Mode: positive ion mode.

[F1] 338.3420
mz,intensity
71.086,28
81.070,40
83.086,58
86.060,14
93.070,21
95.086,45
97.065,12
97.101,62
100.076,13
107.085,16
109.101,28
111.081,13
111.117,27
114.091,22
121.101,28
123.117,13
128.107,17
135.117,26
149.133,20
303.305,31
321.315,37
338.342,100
C22H44NO+; most likely C22H43NO as [M+H]+. No structure assigned. Likely class: Fatty Acyls. Retention time: 905 s.
Peaks:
71.086 C5H11+
81.070 C6H9+
83.086 C6H11+
86.060 C4H8NO+
93.070 C7H9+
95.086 C7H11+
97.065 C6H9O+
97.101 C7H13+
100.076 C5H10NO+
107.085 C8H11+
109.101 C8H13+
111.081 C7H11O+
111.117 C8H15+
114.091 C6H12NO+
123.117 C9H15+
128.107 C7H14NO+
149.133 C11H17+
303.305 C22H39+ (H2O + NH3 lost)
321.315 C22H41O+ (NH3 lost)
338.342 C22H44NO+ precursor

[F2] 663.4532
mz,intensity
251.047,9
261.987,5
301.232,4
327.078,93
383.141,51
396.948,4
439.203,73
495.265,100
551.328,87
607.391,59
Losses from the precursor: C4H8 to 607.391. Candidate ion formulas, none certain: C42H64O4P+ (score 0.54, explains 90%). Top candidate: [M+H]+ of C42H63O4P. Assuming C42H64O4P+: fragments: 607.391 C38H56O4P+, 551.328 C34H48O4P+, 495.265 C30H40O4P+, 439.203 C26H32O4P+, 383.141 C22H24O4P+, 327.078 C18H16O4P+, 251.047 C12H12O4P+. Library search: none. Retention time: 897 s.

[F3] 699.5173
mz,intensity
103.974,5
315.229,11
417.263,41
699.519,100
Tentative composition C41H72NaO7+. Retention time: 898 s.
Peaks:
315.229 C19H32NaO2+
699.519 C41H72NaO7+ precursor

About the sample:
Listed for the study as a whole: Homo sapiens, Solanum lycopersicum
Acquired on: Q Exactive
Preparation in this study: Extraction in 70/30 MeOH/water, Oasis HLB SPE, resuspended with amitriptyline internal standard. UHPLC Kinetex C18 or C18 polar column, water/acetonitrile with formic acid, Q Exactive positive mode, data-dependent MS2.
Material: mixture of extracts
Method: C18-polar chromatography, positive mode, Q Exactive
Group: mixture percent fecal 1_fecal 2_tomato_serum: 20_20_40_20
Extract: 70/30 methanol/water, SPE
Data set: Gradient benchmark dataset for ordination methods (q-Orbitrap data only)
